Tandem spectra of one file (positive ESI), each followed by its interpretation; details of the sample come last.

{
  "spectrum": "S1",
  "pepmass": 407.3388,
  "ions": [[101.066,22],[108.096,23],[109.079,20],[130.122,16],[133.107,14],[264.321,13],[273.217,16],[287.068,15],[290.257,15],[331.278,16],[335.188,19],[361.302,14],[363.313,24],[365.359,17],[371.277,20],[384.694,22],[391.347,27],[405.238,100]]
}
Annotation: Composition C22H47O6+; not identified further. Another ion of the same compound would help confirm this. Much of the strong signal is not assigned to this ion. RT 1646 s.

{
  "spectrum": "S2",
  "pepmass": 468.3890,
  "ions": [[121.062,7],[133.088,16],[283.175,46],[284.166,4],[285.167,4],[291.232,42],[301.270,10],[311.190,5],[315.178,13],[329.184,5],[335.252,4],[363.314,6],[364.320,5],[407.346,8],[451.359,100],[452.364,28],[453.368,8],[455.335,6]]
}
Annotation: Tentative composition C24H54NO7+. A better scan would help confirm this. RT 1640 s.
Candidates for C24H50O7 [M+NH4]+, with the chance of each: Hexaethylene glycol monododecyl ether, CCCCCCCCCCCCOCCOCCOCCOCCOCCOCCO: 0.43; not listed: 0.57
Annotated peaks: 451.359 C24H51O7+; 364.320 C23H42NO2+; 283.175 C12H27O7+

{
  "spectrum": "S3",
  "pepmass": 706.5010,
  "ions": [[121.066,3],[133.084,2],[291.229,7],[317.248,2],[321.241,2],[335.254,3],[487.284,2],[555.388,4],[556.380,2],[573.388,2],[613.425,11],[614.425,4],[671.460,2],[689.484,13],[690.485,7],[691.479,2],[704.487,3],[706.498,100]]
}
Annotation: Precursor loses H2O + NH3 to 671.460. Candidate ion formulas, none certain: C37H73NO9P+ 0.16. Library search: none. RT 1643 s.

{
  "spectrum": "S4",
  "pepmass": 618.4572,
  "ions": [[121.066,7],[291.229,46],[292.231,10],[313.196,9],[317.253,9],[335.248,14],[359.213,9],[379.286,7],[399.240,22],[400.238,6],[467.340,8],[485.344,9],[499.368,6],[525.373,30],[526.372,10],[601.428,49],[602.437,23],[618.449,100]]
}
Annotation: Precursor loses NH3 to 601.428. Formula: undetermined. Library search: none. RT 1644 s.

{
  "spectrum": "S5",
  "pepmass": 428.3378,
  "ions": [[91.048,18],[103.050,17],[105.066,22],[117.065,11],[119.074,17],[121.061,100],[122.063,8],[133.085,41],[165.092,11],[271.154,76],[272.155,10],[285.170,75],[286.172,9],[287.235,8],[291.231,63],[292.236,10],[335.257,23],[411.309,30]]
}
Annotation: Ion C24H46NO5+, likely [M+NH4]+ of C24H42O5; structure open. RT 1634 s.
Annotated peaks: 411.309 C24H43O5+; 335.257 C21H35O3+; 285.170 C15H25O5+; 271.154 C14H23O5+; 165.092 C10H13O2+

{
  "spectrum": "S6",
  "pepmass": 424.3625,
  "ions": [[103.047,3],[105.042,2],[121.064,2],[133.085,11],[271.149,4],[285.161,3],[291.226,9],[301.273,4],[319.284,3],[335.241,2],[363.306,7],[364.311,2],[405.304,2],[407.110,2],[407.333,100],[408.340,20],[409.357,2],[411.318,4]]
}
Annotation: [M+NH4]+ of C22H46O6; a weak lead is Laureth-5, CCCCCCCCCCCCOCCOCCOCCOCCOCCO or something close to it. Class: Organooxygen compounds. RT 1646 s.
Candidates for C22H46O6 [M+NH4]+, with the chance of each: Laureth-5, CCCCCCCCCCCCOCCOCCOCCOCCOCCO: 0.64; CC(C)CCCCCCCCCOCCOCCOCCOCCOCCO: 0.04; CCCCCC(C)CCCCCOCCOCCOCCOCCOCCO: 0.03; CCCCCCC(C)CCCCOCCOCCOCCOCCOCCO: 0.03; not listed: 0.26
Annotated peaks: 407.333 C22H47O6+

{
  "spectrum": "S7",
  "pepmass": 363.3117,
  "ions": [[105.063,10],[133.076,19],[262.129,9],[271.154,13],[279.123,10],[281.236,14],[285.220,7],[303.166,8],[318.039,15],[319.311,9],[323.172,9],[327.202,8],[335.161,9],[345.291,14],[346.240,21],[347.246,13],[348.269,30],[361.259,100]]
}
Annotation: Tentative composition C20H43O5+. Another ion of the same compound would help confirm this. Much of the strong signal is not assigned to this ion. RT 1649 s.

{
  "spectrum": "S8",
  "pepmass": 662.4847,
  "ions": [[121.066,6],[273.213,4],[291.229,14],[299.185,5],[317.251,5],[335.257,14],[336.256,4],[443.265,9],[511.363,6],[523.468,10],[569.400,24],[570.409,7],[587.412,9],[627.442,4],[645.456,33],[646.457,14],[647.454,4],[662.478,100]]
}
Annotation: Tentative composition C35H68NO10+. RT 1640 s.
Annotated peaks: 645.456 C35H65O10+; 627.442 C35H63O9+; 587.412 C32H59O9+; 569.400 C32H57O8+; 523.468 C33H63O4+; 336.256 C20H34NO3+; 335.257 C21H35O3+; 317.251 C21H33O2+; 299.185 C16H27O5+; 291.229 C19H31O2+; 121.066 C8H9O+

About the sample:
The study covers: Salinispora, Pseudomonas stutzeri, Pseudomonas plecoglossicida, Bacillus velezensis
Acquired on: micrOTOF-Q II
Study design: Marine bacterial isolates were grown in A1 liquid medium and extracted with ethyl acetate for molecular networking. The runs cover different isolates plus a medium control.
Preparation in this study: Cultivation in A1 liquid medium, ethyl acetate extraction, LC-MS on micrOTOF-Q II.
Medium: A1 liquid medium
Material: culture extract
Extract: ethyl acetate
Title: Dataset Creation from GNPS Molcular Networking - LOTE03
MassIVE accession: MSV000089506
